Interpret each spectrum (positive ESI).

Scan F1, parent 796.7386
57.0707: 50 [C4H9+], 60.0815: 15, 67.0549: 22 [C5H7+], 69.0706: 30 [C5H9+], 71.0862: 47 [C5H11+], 81.0704: 36 [C6H9+], 83.0860: 27 [C6H11+], 85.1017: 35 [C6H13+], 95.0859: 67 [C7H11+], 97.1016: 16 [C7H13+], 109.1013: 31 [C8H13+], 123.1167: 20 [C9H15+], 184.0732: 24 [C9H12O4+•], 523.4718: 100, 524.4773: 25, 537.4877: 44 [C34H65O4+], 550.4862: 8, 551.5019: 53
Call: Ion formula C49H98NO6+; adduct and structure open. Likely class: Glycerolipids. Eluted at 19.7 min.

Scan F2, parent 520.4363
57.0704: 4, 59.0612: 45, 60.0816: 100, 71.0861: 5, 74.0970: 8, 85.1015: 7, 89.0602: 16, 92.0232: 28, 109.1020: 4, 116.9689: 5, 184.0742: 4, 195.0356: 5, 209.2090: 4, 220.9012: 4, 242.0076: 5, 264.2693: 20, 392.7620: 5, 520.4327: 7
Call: Low-mass fragments fit 89.0602 C4H9O2+, 85.1015 C6H13+, 74.0970 C4H12N+, 71.0861 C5H11+. No confident formula. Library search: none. Eluted at 19.9 min.

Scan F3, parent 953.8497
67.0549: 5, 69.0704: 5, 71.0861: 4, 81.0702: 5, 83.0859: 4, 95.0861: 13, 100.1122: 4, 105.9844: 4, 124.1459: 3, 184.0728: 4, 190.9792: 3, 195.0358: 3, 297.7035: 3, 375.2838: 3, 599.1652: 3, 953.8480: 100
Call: Low-mass fragments fit 100.1122 C6H14N+, 95.0861 C7H11+, 83.0859 C6H11+, 81.0702 C6H9+, 71.0861 C5H11+, 69.0704 C5H9+, 67.0549 C5H7+. No confident formula. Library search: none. Eluted at 19.9 min.

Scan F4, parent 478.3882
59.0611: 37, 60.0816: 100, 71.0862: 25 [C5H11+], 85.1015: 9 [C6H13+], 88.0760: 62, 88.1128: 6, 149.0235: 12 [C8H5O3+], 158.0860: 6, 307.2058: 6, 424.1108: 7
Call: Ion formula probably C29H52NO4+. Eluted at 19.9 min.

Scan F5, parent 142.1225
58.0659: 59 [C3H8N+ (loss of C5H8O)], 71.0610: 4, 72.0450: 4 [C3H6NO+ (loss of C5H10)], 84.0813: 66 [C5H10N+ (loss of C3H6O)], 99.0809: 3 [C6H11O+ (loss of C2H5N)], 142.1225: 100 [C8H16NO+ (precursor)]
Call: Likely formula C8H15NO ([M+H]+, ion C8H16NO+). Eluted at 19.9 min.

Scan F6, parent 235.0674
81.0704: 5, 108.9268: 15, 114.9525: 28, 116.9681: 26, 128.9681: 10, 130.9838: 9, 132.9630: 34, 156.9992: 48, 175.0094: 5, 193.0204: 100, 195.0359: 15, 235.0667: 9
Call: Losses from the precursor: C3H6 to 193.0204. No confident formula. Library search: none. Eluted at 20.3 min.

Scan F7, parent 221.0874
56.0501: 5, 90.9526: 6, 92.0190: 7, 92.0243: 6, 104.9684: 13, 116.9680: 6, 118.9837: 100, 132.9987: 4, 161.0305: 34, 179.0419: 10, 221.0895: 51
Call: Losses from the precursor: C3H6 to 179.0419. Low-mass fragments fit 92.0243 C4H2N3+, 56.0501 C3H6N+. No confident formula. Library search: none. Eluted at 20.4 min.

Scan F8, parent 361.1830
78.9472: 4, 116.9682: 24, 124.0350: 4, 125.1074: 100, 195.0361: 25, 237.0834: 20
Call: Low-mass fragments fit 125.1074 C7H13N2+. Ranked ion formulas (unconfirmed): C13H25N6O6+ 0.18. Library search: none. Eluted at 20.6 min.

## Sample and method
Sample origin: Homo sapiens
MS platform: Q-Exactive MS
Study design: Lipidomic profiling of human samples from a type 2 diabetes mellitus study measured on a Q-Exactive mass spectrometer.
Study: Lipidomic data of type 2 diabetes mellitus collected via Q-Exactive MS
